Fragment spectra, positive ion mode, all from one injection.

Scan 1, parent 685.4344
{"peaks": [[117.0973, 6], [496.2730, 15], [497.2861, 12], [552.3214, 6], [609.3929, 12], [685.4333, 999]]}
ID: Ion formula probably C42H63NaO4P+. Another ion of the same compound would help confirm this. Eluted at 10.2 min.

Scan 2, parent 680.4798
{"peaks": [[383.1405, 30], [437.3439, 37], [438.3448, 22], [439.2039, 241, "C26H32O4P+"], [440.2055, 76], [495.2649, 999, "C30H40O4P+"], [496.2716, 296, "C30H41O4P+•"], [497.2630, 70], [551.3296, 816, "C34H48O4P+"], [552.3306, 319], [553.3370, 42], [607.3890, 456, "C38H56O4P+"], [608.3943, 182], [609.3997, 50], [663.4548, 228, "C42H64O4P+"], [664.4561, 136], [664.6033, 22], [665.4621, 20]]}
ID: [M+NH4]+ of C42H63O4P, probably Tris(2,4-di-tert-butylphenyl)phosphate, CC(C)(C)c1ccc(OP(=O)(Oc2ccc(C(C)(C)C)cc2C(C)(C)C)Oc2ccc(C(C)(C)C)cc2C(C)(C)C)c(C(C)(C)C)c1. Eluted at 10.3 min.
Structure candidates for C42H63O4P [M+NH4]+, most likely first: Tris(2,4-di-tert-butylphenyl)phosphate, CC(C)(C)c1ccc(OP(=O)(Oc2ccc(C(C)(C)C)cc2C(C)(C)C)Oc2ccc(C(C)(C)C)cc2C(C)(C)C)c(C(C)(C)C)c1 (0.80); other (0.20)

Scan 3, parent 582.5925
{"peaks": [[281.2939, 249, "C18H37N2+"], [282.2787, 999, "C18H36NO+"], [283.2810, 250], [299.3047, 385, "C18H39N2O+"], [300.3089, 92], [537.5342, 67, "C34H69N2O2+"], [538.5363, 28]]}
ID: Likely N-[2-(hexadecanoylamino)ethyl]octadecanamide, CCCCCCCCCCCCCCCCCC(=O)NCCNC(=O)CCCCCCCCCCCCCCC or a close isomer (C36H72N2O2, [M+NH4]+). Eluted at 10.4 min.
Structure candidates for C36H72N2O2 [M+NH4]+, most likely first: N-[2-(hexadecanoylamino)ethyl]octadecanamide, CCCCCCCCCCCCCCCCCC(=O)NCCNC(=O)CCCCCCCCCCCCCCC (0.71); other (0.29)

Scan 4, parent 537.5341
{"peaks": [[281.2947, 137, "C18H37N2+"], [282.2783, 999, "C18H36NO+"], [283.2823, 190], [299.3044, 129, "C18H39N2O+"], [300.3082, 32]]}
ID: Tentatively N-[2-(hexadecanoylamino)ethyl]hexadecanamide, CCCCCCCCCCCCCCCC(=O)NCCNC(=O)CCCCCCCCCCCCCCC or a related isomer (C34H68N2O2, [M+H]+). Eluted at 10.4 min.
Structure candidates for C34H68N2O2 [M+H]+, most likely first: N-[2-(hexadecanoylamino)ethyl]hexadecanamide, CCCCCCCCCCCCCCCC(=O)NCCNC(=O)CCCCCCCCCCCCCCC (0.68); other (0.32)

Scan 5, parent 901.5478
{"peaks": [[100.1139, 72], [515.2408, 92, "C32H35O6+"], [516.2300, 64, "C33H30N3O3+"], [519.2488, 80, "C30H35N2O6+"], [531.2476, 86, "C31H35N2O6+"], [545.2184, 107, "C33H29N4O4+"], [548.2482, 86], [549.2535, 85], [563.2262, 999, "C33H31N4O5+"], [564.2346, 322, "C33H32N4O5+•"], [565.2472, 122, "C35H35NO6+•"], [575.2672, 141, "C35H35N4O4+"], [590.2541, 107, "C37H36NO6+"], [591.2599, 249, "C35H35N4O5+"], [592.3000, 62, "C33H42N3O7+"], [593.2391, 339, "C34H33N4O6+"], [607.2545, 208, "C35H35N4O6+"], [608.2723, 124, "C36H38N3O6+"], [609.2698, 156, "C35H37N4O6+"], [622.2409, 307, "C35H34N4O7+•"], [623.2468, 911, "C35H35N4O7+"], [624.2616, 411], [625.2551, 124], [660.3140, 72], [661.3159, 133, "C42H45O7+"], [869.5557, 65], [872.5466, 80], [901.5452, 685, "precursor"]]}
ID: Ion formula probably C55H73N4O7+. A better scan would help confirm this. Eluted at 10.4 min.

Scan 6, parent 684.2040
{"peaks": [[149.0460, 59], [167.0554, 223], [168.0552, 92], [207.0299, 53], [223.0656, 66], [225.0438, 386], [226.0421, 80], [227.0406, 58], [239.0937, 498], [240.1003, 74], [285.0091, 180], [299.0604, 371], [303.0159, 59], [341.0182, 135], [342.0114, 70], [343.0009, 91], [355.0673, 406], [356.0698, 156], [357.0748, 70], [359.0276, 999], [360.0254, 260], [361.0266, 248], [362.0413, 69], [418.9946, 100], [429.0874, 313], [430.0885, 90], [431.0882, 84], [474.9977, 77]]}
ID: Likely siloxane background ion. Eluted at 10.7 min.

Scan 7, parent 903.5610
{"peaks": [[459.2177, 54], [460.2246, 287], [461.2270, 91], [492.2515, 254], [493.2584, 135], [505.2223, 113], [515.2432, 97], [519.2358, 319, "C31H35O7+"], [520.2463, 999], [521.2490, 450], [522.2615, 54], [533.2514, 77, "C32H37O7+"], [547.2727, 66, "C34H35N4O3+"], [548.2780, 214, "C36H38NO4+"], [549.2823, 91], [575.2633, 140, "C35H35N4O4+"], [576.2664, 87], [591.2601, 64, "C35H35N4O5+"], [593.2785, 152, "C37H39NO6+•"], [606.2839, 876, "C38H40NO6+"], [607.2856, 404], [608.2944, 97], [635.2857, 176, "C37H39N4O6+"], [636.2882, 84], [885.5522, 84, "C55H73N4O6+"], [886.5560, 184, "C55H74N4O6+•"], [887.5688, 99], [903.5645, 839, "precursor"]]}
ID: C55H75N4O7+; most likely C55H74N4O7 as [M+H]+. No structure assigned. A better scan would help confirm this. Eluted at 10.7 min.

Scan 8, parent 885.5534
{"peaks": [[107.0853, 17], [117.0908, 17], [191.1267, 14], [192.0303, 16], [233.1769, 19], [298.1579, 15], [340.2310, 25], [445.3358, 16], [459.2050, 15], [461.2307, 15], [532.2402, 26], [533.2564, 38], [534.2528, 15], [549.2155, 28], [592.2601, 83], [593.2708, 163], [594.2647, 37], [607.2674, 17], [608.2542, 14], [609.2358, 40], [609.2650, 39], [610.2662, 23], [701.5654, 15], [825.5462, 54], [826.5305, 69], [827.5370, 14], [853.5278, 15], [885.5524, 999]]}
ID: Ion formula probably C55H73N4O6+. Eluted at 10.8 min.

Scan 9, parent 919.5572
{"peaks": [[177.1738, 86], [220.1782, 63], [427.3564, 59, "C29H47O2+"], [492.2533, 112, "C33H34NO3+"], [503.2536, 85, "C30H35N2O5+"], [504.2499, 87, "C29H34N3O5+"], [536.2395, 116, "C29H34N3O7+"], [551.2241, 66, "C29H33N3O8+•"], [552.2382, 136, "C34H34NO6+"], [566.2474, 66, "C30H36N3O8+"], [579.2234, 74, "C33H31N4O6+"], [580.2335, 70, "C35H34NO7+"], [595.2347, 73, "C36H35O8+"], [621.2373, 149, "C37H35NO8+•"], [622.2239, 84], [623.2441, 169], [639.2371, 323], [641.2144, 78], [641.2683, 92], [642.3015, 68, "C36H42N4O7+•"], [645.2230, 61], [667.3134, 58, "C38H43N4O7+"], [815.5648, 61], [832.5647, 95, "C53H74N3O5+"], [842.5320, 113], [901.5388, 217], [902.5360, 140], [919.5573, 999, "precursor"]]}
ID: C55H75N4O8+; most likely C55H74N4O8 as [M+H]+. No structure assigned. A better scan would help confirm this. Eluted at 11.0 min.
Structure candidates for C55H74N4O8 [M+H]+, most likely first: C=CC1=C(C)C2=NC1=CC1=NC(=C(CC)C1=CO)C=C1N=C(C(C(=O)O)=C1C)C(C(O)(O)C(C)=O)=C1NC(=C2)C(C)C1CCC(=O)OCC=C(C)CCCC(C)CCCC(C)CCCC(C)C (0.22); CCc1c(C=O)c2cc3[nH]c(cc4nc(c5c6nc(cc1[nH]2)C(C)=C6C(=O)C5C(=O)OC)C(CCC(=O)OCC=C(C)CCCC(C)CCCC(C)CCCC(C)C)C4C)c(C)c3C(O)CO (in silico) (0.03); other (0.75)

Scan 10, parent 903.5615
{"peaks": [[519.2391, 100], [520.2479, 75, "C34H34NO4+"], [545.2141, 274, "C30H31N3O7+•"], [546.2194, 111], [547.2286, 157, "C30H33N3O7+•"], [563.2293, 66, "C33H31N4O5+"], [573.2151, 160, "C36H31NO6+•"], [575.2538, 63, "C36H35N2O5+"], [579.2528, 60], [589.2530, 96], [591.2606, 182, "C35H35N4O5+"], [593.2617, 76, "C36H37N2O6+"], [605.2407, 999, "C35H33N4O6+"], [606.2426, 484], [607.2489, 440], [608.2590, 200], [609.2590, 111, "C36H37N2O7+"], [623.2469, 320, "C35H35N4O7+"], [624.2570, 213, "C35H36N4O7+•"], [625.2625, 196, "C35H37N4O7+"], [626.2783, 62], [825.5281, 107], [853.5192, 51], [885.5561, 279, "C55H73N4O6+"], [886.5602, 247, "C55H74N4O6+•"], [887.5703, 73], [901.6224, 47], [903.5654, 441, "precursor"]]}
ID: Ion formula probably C55H75N4O7+. Eluted at 11.1 min.
Structure candidates for C55H74N4O7 [M+H]+, most likely first: C=Cc1c(C)c2cc3nc(c4c5[nH]c(cc6nc(cc1[nH]2)C(C=O)=C6CC)c(C)c5C(=O)C4(O)C(=O)OC)C(CCC(=O)OCCC(C)CCCC(C)CCCC(C)CCCC(C)C)C3C (in silico) (0.10); other (0.90)

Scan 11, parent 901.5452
{"peaks": [[173.1536, 29], [517.2229, 50], [518.2330, 28], [519.2357, 32], [527.2067, 24], [529.2198, 63, "C32H33O7+"], [545.2175, 281, "C33H29N4O4+"], [546.2137, 88], [547.2242, 28], [555.2052, 25], [562.2061, 21], [563.2263, 49, "C33H31N4O5+"], [564.2345, 50], [573.2115, 146, "C34H29N4O5+"], [574.2134, 62], [589.2635, 23], [595.2506, 31], [605.2399, 999, "C35H33N4O6+"], [606.2442, 476], [607.2498, 94], [608.2531, 60], [622.2321, 74], [623.2471, 350, "C35H35N4O7+"], [624.2544, 130, "C35H36N4O7+•"], [625.2551, 38], [873.5538, 57, "C54H73N4O6+"], [885.5343, 44], [886.5544, 28]]}
ID: Tentatively C=Cc1c(C)c2cc3nc(c4c5[nH]c(cc6nc(cc1[nH]2)C(C=O)=C6CC)c(C)c5C(=O)C4(O)C(=O)OC)C(CCC(=O)OCC=C(C)CCCC(C)CCCC(C)CCCC(C)C)C3C or a related isomer (C55H72N4O7, [M+H]+). Eluted at 11.1 min.
Structure candidates for C55H72N4O7 [M+H]+, most likely first: C=Cc1c(C)c2cc3nc(c4c5[nH]c(cc6nc(cc1[nH]2)C(C=O)=C6CC)c(C)c5C(=O)C4(O)C(=O)OC)C(CCC(=O)OCC=C(C)CCCC(C)CCCC(C)CCCC(C)C)C3C (0.51); other (0.49)

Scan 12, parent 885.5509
{"peaks": [[547.2336, 875, "C33H31N4O4+"], [548.2358, 270], [549.2400, 62], [575.2353, 29], [579.2595, 120, "C34H35N4O5+"], [580.2645, 41], [606.2473, 280, "C35H34N4O6+•"], [607.2538, 999, "C35H35N4O6+"], [608.2581, 358], [609.2636, 99], [857.5542, 44, "C54H73N4O5+"], [858.5449, 23], [885.5512, 244, "precursor"]]}
ID: C55H73N4O6+; most likely C55H72N4O6 as [M+H]+. No structure assigned. Likely class: Tetrapyrroles and derivatives. Eluted at 11.4 min.
Structure candidates for C55H72N4O6 [M+H]+, most likely first: C=CC1=C(C)C2=NC1=CC1=NC(=C(CC)C1=CO)C=c1[nH]c3c(c1C)C(=O)C(C(=O)OC)C=3C1=NC(=C2)C(C)C1CCC(=O)OCC=C(C)CCCC(C)CCCC(C)CCCC(C)C (0.30); C=CC1=C(C)C2=NC1=CC1=NC(=CC3=NC4=C(C5=NC(=C2)C(C)C5CCC(=O)OCC=C(C)CCCC(C)CCCC(C)CCCC(C)C)C(O)(C(=O)OC)C(=O)C4=C3C)C(CC)=C1C (0.07); C=CC1=C2C=C3N=C(C=c4[nH]c5c(c4C)C(=O)C(C(=O)OC)C=5C4=NC(=CC(=N2)C1=CO)C(C)C4CCC(=O)OCC=C(C)CCCC(C)CCCC(C)CCCC(C)C)C(CC)=C3C (0.04); other (0.59)

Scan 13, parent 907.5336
{"peaks": [[553.2203, 999], [554.2234, 322], [555.2243, 71], [597.2095, 65, "C34H30N4NaO5+"], [628.2288, 29], [629.2339, 287, "C35H34N4NaO6+"], [630.2391, 94], [631.2463, 34], [907.5308, 123, "precursor"]]}
ID: Ion formula probably C55H72N4NaO6+. Eluted at 11.4 min.
Structure candidates for C55H72N4O6 [M+Na]+, most likely first: Pheophytin-b, C=Cc1c(C)c2cc3nc(c4c5[nH]c(cc6nc(cc1[nH]2)C(C=O)=C6CC)c(C)c5C(=O)C4C(=O)OC)C(CCC(=O)OCC=C(C)CCCC(C)CCCC(C)CCCC(C)C)C3C (0.13); other (0.87)

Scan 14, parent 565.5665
{"peaks": [[281.2739, 31], [281.2979, 107], [282.2795, 999, "C18H36NO+"], [283.2811, 159], [284.2842, 56], [299.3036, 108], [300.3054, 23], [309.3259, 117, "C20H41N2+"], [310.3111, 854, "C20H40NO+"], [311.3146, 252], [312.3185, 56], [327.3327, 96], [563.3745, 22]]}
ID: Likely N-[2-(hexadecanoylamino)ethyl]octadecanamide, CCCCCCCCCCCCCCCCCC(=O)NCCNC(=O)CCCCCCCCCCCCCCC or a close isomer (C36H72N2O2, [M+H]+). A better scan would help confirm this. Eluted at 11.4 min.
Structure candidates for C36H72N2O2 [M+H]+, most likely first: N-[2-(hexadecanoylamino)ethyl]octadecanamide, CCCCCCCCCCCCCCCCCC(=O)NCCNC(=O)CCCCCCCCCCCCCCC (0.74); other (0.26)

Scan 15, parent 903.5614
{"peaks": [[477.2481, 43, "C27H33N4O4+"], [491.2116, 54, "C35H27N2O+"], [536.2406, 179], [537.2407, 98, "C33H33N2O5+"], [538.2643, 53], [553.2202, 999, "C34H33O7+"], [554.2215, 176], [576.2652, 54], [579.2640, 58], [581.2648, 66, "C35H37N2O6+"], [591.2573, 48, "C35H35N4O5+"], [598.2667, 45], [605.2220, 47], [607.2653, 171, "C38H39O7+"], [608.2629, 96, "C37H38NO7+"], [622.2413, 42], [626.2621, 72], [627.2693, 61], [629.2347, 287], [630.2332, 99], [719.0857, 44], [814.5383, 43], [825.5287, 43, "C53H69N4O4+"], [886.5605, 112, "C55H74N4O6+•"], [901.5870, 45]]}
ID: Ion formula probably C55H75N4O7+. A better scan would help confirm this. Eluted at 11.4 min.

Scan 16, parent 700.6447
{"peaks": [[109.1012, 57, "C8H13+"], [115.1090, 29], [121.1020, 33], [167.0641, 32], [221.1165, 34], [252.2628, 58], [254.2823, 54], [264.2697, 386, "C18H34N+"], [265.2532, 163, "C18H33O+"], [270.2810, 38], [271.2828, 37], [282.2789, 999, "C18H36NO+"], [283.2825, 187], [294.2121, 31], [300.2855, 306], [318.2990, 41, "C18H40NO3+"], [340.2841, 42, "C20H38NO3+"], [341.2845, 38], [354.2893, 29], [364.3548, 32], [366.3497, 32], [442.3875, 56, "C26H52NO4+"], [646.5967, 44, "C38H80NO6+"], [647.6379, 37], [664.6139, 93], [665.6356, 49], [682.6334, 200, "C42H84NO5+"], [683.6373, 233]]}
ID: C42H86NO6+; most likely C42H85NO6 as [M+H]+. No structure assigned. Likely class: Sphingolipids. Eluted at 11.5 min.

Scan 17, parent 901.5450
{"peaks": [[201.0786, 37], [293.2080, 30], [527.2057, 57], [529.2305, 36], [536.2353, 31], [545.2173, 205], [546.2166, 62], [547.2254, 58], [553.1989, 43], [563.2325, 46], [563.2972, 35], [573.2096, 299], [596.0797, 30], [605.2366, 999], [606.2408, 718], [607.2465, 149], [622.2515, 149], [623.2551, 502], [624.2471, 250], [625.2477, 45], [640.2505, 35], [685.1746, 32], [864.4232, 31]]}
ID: Tentatively C=Cc1c(C)c2cc3nc(c4c5[nH]c(cc6nc(cc1[nH]2)C(C=O)=C6CC)c(C)c5C(=O)C4(O)C(=O)OC)C(CCC(=O)OCC=C(C)CCCC(C)CCCC(C)CCCC(C)C)C3C or a related isomer (C55H72N4O7, [M+H]+). Eluted at 11.7 min.

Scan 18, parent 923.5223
{"peaks": [[355.0911, 59], [371.1114, 57], [568.2349, 56], [569.2262, 163], [570.2288, 83, "C37H32NO5+"], [595.1997, 95], [601.2369, 173], [613.2164, 82, "C37H34NaO7+"], [621.2365, 72], [624.2295, 112], [641.2564, 60], [645.2324, 999], [646.2391, 324], [647.2233, 73], [797.5319, 64], [864.5238, 66, "C54H71N3NaO5+"], [921.5356, 55], [922.0150, 107]]}
ID: Ion formula probably C55H72N4NaO7+. A better scan would help confirm this. Eluted at 11.8 min.

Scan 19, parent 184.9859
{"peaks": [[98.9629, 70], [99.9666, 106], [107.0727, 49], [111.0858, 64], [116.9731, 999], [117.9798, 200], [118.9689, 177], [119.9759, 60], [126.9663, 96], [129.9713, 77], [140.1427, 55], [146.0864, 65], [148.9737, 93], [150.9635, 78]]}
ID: Likely inorganic or metal-containing ion. Eluted at 11.8 min.

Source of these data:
Organism: Atta texana
Instrument: maXis
Setting: fungus garden layer C
Extract: dichloromethane-methanol (2:1)
Material: fungus garden
Method: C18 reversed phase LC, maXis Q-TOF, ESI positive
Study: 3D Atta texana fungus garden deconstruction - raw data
Keywords: Atta texana, Fungus-growing Atta texana
Repository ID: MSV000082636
